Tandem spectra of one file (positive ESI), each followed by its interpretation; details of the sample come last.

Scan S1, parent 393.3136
> 60 %	249.1635 [C19H21+ (loss of C9H20O)], 250.1708 [C19H22+•], 375.3044 [C28H39+ (loss of H2O)]
25–60 %	251.1779, 235.1473 [C18H19+ (loss of C10H22O)], 209.1323 [C16H17+ (loss of C12H24O)], 223.1486 [C17H19+ (loss of C11H22O)], 157.1017 [C12H13+], 195.1169 [C15H15+ (loss of C13H26O)]
5–25 %	234.1392, 211.1480 [C16H19+ (loss of C12H22O)], 221.1321 [C17H17+ (loss of C11H24O)], 207.1167 [C16H15+ (loss of C12H26O)], 197.1312, 208.1240 [C16H16+•], 376.3080, 236.1515, 222.1399 [C17H18+•], 210.1380, 183.1166 [C14H15+], 252.1821, 267.1738 [C19H23O+ (loss of C9H18)]
Which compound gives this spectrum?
Tentative composition C28H41O+. It comes off at 477 s.

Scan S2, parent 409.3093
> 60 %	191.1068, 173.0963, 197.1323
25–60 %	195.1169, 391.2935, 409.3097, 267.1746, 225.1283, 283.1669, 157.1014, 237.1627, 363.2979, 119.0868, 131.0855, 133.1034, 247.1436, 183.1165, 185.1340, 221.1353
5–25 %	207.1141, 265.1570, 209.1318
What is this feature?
Tentative composition C28H41O2+. This scan alone may not settle the call. It comes off at 478 s.

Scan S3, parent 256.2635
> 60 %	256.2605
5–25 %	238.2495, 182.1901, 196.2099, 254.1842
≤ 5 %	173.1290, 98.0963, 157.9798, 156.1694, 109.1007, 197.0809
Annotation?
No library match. No formula scored well. By mass alone: 98.0963 C6H12N+. It comes off at 479 s.

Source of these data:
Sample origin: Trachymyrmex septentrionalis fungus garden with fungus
Acquired on: maXis
Material: fungus garden
Method: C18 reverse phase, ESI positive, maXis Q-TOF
Extract: dichloromethane-methanol 2:1
Strain: JKS1884
Project: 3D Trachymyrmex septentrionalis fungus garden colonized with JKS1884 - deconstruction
